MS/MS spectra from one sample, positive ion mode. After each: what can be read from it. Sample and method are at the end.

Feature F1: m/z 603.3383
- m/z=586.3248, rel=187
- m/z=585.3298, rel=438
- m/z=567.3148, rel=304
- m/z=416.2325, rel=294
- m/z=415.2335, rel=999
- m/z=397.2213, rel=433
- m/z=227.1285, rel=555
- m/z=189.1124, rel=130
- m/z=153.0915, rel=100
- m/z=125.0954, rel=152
Tentative composition C30H51O12+. Retention time: 304 s.
Annotated peaks: 125.0954 C8H13O+; 153.0915 C9H13O2+; 189.1124 C9H17O4+; 227.1285 C12H19O4+; 397.2213 C21H33O7+; 415.2335 C21H35O8+; 567.3148 C30H47O10+ (loss of 2 H2O)

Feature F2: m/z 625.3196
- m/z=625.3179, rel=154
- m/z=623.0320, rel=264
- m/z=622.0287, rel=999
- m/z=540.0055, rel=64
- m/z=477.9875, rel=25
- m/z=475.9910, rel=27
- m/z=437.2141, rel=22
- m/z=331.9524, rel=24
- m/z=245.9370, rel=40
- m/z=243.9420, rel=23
Tentative composition C30H50NaO12+. Another ion of the same compound would help confirm this. Some main peaks are unassigned, so the spectrum may be mixed. Retention time: 304 s.

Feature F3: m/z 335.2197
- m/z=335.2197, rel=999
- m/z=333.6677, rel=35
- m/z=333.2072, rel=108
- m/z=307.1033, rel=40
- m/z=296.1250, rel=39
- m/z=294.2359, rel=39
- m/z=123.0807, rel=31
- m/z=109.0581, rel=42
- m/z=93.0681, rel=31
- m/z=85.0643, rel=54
Tentative composition C20H31O4+. This scan alone may not settle the call. Retention time: 305 s.

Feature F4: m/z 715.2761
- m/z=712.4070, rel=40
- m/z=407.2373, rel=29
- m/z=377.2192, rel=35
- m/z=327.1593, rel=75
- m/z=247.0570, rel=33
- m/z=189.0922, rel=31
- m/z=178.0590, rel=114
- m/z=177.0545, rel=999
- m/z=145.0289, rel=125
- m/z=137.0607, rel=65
Tentative composition C40H43O12+. This scan alone may not settle the call. (p = 0.72). Retention time: 305 s.
Chance of each structure for C40H42O12 [M+H]+: COc1cc(C=CC(=O)OCC(Cc2ccc(O)c(OC)c2)C(COC(=O)C=Cc2ccc(O)c(OC)c2)Cc2ccc(O)c(OC)c2)ccc1O, p=25%; COc1ccc(C=CC(=O)OCC(Cc2ccc(O)c(OC)c2)C(COC(=O)C=Cc2ccc(O)c(OC)c2)Cc2ccc(O)c(OC)c2)cc1O, p=6%; COc1cc(C=CC(=O)Oc2ccc(CC(CO)C(CO)Cc3ccc(OC(=O)C=Cc4ccc(O)c(OC)c4)c(OC)c3)cc2OC)ccc1O, p=3%; something else, p=66%
Annotated peaks: 145.0289 C9H5O2+; 177.0545 C10H9O3+; 327.1593 C20H23O4+

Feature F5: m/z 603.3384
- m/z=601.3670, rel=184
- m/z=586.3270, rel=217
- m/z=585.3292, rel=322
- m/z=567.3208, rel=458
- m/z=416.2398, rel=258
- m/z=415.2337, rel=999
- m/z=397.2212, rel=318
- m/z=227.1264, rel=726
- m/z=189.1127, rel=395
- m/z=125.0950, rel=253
Tentative composition C30H51O12+. Another ion of the same compound would help confirm this. (p = 0.78). Retention time: 305 s.
Annotated peaks: 125.0950 C8H13O+; 189.1127 C9H17O4+; 227.1264 C12H19O4+; 397.2212 C21H33O7+; 415.2337 C21H35O8+

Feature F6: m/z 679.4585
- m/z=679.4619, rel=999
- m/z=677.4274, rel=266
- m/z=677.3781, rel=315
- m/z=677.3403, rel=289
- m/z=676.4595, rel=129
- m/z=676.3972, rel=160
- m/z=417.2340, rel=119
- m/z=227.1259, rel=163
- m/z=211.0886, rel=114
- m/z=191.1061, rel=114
Tentative composition C33H68NaO12+. Another ion of the same compound would help confirm this. Retention time: 306 s.

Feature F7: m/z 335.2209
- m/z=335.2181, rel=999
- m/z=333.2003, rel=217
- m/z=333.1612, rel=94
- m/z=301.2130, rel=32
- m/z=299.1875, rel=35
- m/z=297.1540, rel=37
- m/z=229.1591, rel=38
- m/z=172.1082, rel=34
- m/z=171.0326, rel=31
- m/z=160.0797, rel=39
Tentative composition C18H32NaO4+. This scan alone may not settle the call. Retention time: 307 s.

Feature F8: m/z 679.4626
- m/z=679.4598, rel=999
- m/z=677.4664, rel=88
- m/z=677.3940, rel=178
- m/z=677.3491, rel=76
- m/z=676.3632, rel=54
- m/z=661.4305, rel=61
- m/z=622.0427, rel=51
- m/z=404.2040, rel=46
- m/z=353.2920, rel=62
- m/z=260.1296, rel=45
Tentative composition C33H68NaO12+. Another ion of the same compound would help confirm this. Retention time: 309 s.

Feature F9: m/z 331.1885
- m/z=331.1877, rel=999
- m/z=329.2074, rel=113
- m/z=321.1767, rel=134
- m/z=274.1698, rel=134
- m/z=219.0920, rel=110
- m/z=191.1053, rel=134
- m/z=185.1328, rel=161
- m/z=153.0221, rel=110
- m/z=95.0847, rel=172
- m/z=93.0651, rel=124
Tentative composition C18H28NaO4+. Retention time: 310 s.

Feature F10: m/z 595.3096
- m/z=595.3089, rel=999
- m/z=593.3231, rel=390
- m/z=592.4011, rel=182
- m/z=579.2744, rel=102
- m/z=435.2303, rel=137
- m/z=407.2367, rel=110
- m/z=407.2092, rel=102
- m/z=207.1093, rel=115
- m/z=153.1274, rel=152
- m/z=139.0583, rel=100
Tentative composition C30H44N4NaO7+. Another ion of the same compound would help confirm this. (p = 0.70). Retention time: 312 s.
Annotated peaks: 153.1274 C10H17O+; 595.3089 precursor

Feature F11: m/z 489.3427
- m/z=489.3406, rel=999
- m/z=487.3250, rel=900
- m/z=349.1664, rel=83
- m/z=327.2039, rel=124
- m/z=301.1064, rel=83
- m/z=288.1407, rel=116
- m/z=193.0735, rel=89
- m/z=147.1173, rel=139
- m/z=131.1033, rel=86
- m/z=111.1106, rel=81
Tentative composition C26H49O8+. Retention time: 312 s.

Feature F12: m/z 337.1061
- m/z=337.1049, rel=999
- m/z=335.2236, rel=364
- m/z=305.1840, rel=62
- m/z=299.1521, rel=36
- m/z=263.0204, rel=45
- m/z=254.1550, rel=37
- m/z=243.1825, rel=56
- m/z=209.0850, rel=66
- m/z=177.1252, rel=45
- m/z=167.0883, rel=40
Tentative composition C18H18NaO5+. This scan alone may not settle the call. Retention time: 313 s.

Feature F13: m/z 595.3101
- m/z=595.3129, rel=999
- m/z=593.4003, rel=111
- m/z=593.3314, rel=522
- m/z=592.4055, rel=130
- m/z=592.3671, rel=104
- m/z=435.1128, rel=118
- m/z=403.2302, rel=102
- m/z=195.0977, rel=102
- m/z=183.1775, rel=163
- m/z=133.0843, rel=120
Tentative composition C30H44N4NaO7+. Another ion of the same compound would help confirm this. (p = 0.74). Retention time: 313 s.
Annotated peaks: 195.0977 C6H15N2O5+; 403.2302 C19H32N4NaO4+; 595.3129 precursor

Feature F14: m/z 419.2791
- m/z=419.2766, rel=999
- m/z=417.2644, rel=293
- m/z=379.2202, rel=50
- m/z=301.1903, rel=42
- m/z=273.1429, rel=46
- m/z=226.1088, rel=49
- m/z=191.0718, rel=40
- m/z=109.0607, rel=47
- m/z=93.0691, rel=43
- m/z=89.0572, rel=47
Tentative composition C25H39O5+. Retention time: 314 s.

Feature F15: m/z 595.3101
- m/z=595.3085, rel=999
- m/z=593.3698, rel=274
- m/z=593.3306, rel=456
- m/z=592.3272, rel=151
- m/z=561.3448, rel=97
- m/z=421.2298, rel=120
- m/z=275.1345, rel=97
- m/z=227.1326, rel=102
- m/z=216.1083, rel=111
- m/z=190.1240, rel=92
Tentative composition C30H44N4NaO7+. Another ion of the same compound would help confirm this. Retention time: 314 s.

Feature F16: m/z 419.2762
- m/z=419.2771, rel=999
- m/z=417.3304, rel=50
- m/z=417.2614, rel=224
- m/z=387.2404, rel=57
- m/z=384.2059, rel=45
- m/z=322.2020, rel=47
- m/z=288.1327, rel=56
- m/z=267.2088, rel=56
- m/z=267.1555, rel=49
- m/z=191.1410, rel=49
No formula scored well. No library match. Retention time: 316 s.

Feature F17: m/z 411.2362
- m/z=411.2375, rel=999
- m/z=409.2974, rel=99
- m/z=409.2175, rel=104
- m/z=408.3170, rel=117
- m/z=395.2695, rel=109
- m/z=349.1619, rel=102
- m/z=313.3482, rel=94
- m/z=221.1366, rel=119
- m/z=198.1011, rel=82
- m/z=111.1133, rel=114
Tentative composition C22H35O7+. This scan alone may not settle the call. Retention time: 317 s.

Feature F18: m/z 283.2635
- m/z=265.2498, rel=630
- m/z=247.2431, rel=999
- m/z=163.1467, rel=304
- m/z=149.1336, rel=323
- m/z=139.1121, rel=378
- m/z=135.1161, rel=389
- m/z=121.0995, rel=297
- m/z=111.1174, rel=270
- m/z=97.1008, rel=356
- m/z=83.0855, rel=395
Ion formula C18H35O2+; adduct and structure open. This scan alone may not settle the call. Retention time: 318 s.

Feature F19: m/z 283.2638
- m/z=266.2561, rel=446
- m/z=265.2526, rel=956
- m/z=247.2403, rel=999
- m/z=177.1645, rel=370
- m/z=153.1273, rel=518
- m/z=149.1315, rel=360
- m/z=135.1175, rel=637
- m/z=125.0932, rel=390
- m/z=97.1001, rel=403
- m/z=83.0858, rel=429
Ion formula C18H35O2+; adduct and structure open. This scan alone may not settle the call. Retention time: 319 s.

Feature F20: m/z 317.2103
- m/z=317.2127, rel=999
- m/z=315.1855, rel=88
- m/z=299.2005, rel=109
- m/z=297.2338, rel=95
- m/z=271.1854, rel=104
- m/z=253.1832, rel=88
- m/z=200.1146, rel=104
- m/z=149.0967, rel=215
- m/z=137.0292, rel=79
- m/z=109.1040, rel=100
Small ions: 149.0967 C10H13O+. No formula scored well. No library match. Retention time: 320 s.

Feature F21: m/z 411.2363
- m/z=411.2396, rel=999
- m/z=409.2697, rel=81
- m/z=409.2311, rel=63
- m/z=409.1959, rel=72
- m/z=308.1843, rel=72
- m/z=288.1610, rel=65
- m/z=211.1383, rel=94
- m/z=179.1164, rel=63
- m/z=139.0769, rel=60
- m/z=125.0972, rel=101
Tentative composition C22H35O7+. This scan alone may not settle the call. Retention time: 322 s.

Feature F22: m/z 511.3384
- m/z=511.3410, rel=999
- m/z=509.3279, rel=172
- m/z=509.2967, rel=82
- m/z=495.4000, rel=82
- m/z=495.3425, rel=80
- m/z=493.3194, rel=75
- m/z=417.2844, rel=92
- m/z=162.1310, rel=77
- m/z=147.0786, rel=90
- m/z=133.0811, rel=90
Tentative composition C30H48NaO5+. This scan alone may not settle the call. Retention time: 323 s.

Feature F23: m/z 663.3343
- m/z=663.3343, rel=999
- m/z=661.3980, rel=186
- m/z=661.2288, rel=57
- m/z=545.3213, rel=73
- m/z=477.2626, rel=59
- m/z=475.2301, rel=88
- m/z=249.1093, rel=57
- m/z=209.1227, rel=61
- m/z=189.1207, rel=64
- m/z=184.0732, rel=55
Tentative composition C33H52NaO12+. This scan alone may not settle the call. Retention time: 324 s.

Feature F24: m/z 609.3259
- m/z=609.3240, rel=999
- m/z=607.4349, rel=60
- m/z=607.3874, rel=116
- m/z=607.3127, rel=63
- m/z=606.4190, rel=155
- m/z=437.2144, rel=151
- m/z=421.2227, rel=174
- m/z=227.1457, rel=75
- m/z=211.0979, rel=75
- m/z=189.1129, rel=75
Tentative composition C30H50NaO11+. Another ion of the same compound would help confirm this. Retention time: 324 s.

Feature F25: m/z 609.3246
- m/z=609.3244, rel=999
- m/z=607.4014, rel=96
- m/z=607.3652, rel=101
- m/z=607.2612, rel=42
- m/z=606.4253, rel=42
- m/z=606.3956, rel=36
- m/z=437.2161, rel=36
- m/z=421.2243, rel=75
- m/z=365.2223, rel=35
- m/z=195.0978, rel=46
Tentative composition C30H50NaO11+. Another ion of the same compound would help confirm this. Retention time: 324 s.

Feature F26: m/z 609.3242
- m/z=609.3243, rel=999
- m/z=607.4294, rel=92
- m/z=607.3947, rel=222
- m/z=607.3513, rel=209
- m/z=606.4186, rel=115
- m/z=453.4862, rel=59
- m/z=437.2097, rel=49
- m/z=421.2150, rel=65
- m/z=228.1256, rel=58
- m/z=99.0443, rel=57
Tentative composition C30H50NaO11+. Another ion of the same compound would help confirm this. Retention time: 325 s.

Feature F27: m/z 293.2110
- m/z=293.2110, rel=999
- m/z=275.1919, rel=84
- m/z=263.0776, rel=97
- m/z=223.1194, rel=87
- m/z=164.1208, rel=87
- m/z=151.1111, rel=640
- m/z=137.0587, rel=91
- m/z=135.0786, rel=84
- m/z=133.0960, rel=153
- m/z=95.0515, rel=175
C18H29O3+; most likely C18H28O3 as [M+H]+. No structure assigned. Retention time: 327 s.

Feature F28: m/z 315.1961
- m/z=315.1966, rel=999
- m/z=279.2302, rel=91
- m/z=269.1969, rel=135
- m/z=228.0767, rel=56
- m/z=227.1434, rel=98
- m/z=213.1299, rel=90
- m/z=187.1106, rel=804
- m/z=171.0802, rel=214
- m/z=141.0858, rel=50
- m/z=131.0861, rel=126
Tentatively CC(C)c1ccc2c(c1)C(=O)CC1C(C)(C(=O)O)CCCC21C or a related isomer (C20H26O3, [M+H]+). Class: Prenol lipids. (p = 0.64). Retention time: 328 s.
Chance of each structure for C20H26O3 [M+H]+: CC(C)c1ccc2c(c1)C(=O)CC1C(C)(C(=O)O)CCCC21C, p=45%; something else, p=55%
Annotated peaks: 131.0861 C10H11+; 171.0802 C12H11O+; 187.1106 C13H15O+; 227.1434 C16H19O+ (loss of C4H8O2); 315.1966 precursor

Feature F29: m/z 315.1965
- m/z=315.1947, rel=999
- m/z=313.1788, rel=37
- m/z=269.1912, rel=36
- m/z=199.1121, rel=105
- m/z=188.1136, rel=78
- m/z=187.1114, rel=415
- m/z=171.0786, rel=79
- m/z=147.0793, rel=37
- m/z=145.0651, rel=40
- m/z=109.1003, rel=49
Tentatively CC(C)c1ccc2c(c1)C(=O)CC1C(C)(C(=O)O)CCCC21C or a related isomer (C20H26O3, [M+H]+). (p = 0.58). Retention time: 329 s.
Chance of each structure for C20H26O3 [M+H]+: CC(C)c1ccc2c(c1)C(=O)CC1C(C)(C(=O)O)CCCC21C, p=45%; CC(C)c1ccc2c(c1)C(=O)C(O)C1C(C)(C=O)CCCC21C, p=8%; CCc1c(C)ccc2c1C(=O)CC1C(C)(C(=O)O)CCCC21C, p=3%; something else, p=44%
Annotated peaks: 109.1003 C8H13+; 145.0651 C10H9O+; 147.0793 C10H11O+; 187.1114 C13H15O+; 199.1121 C14H15O+; 315.1947 precursor

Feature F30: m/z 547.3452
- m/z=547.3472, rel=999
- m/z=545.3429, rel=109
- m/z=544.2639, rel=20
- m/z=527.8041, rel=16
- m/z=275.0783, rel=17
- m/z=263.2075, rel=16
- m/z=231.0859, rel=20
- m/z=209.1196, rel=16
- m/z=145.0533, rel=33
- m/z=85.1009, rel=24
Small ions: 85.1009 C6H13+. No formula scored well. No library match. Retention time: 329 s.
